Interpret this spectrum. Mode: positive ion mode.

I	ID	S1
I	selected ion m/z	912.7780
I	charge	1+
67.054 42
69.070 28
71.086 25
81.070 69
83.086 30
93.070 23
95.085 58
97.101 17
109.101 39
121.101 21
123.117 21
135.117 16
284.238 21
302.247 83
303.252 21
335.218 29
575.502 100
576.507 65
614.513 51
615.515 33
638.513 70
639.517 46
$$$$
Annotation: Low-mass fragments fit 135.117 C10H15+, 123.117 C9H15+, 109.101 C8H13+, 97.101 C7H13+, 95.085 C7H11+, 93.070 C7H9+, 83.086 C6H11+, 81.070 C6H9+, 71.086 C5H11+, 69.070 C5H9+, 67.054 C5H7+. RT = 11.4 min

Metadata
Instrument: Q Exactive
Study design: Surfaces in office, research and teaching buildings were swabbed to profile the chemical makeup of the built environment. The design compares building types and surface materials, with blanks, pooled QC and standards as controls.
Run type: blank
Method: C18 positive ESI Q Exactive Plus
Data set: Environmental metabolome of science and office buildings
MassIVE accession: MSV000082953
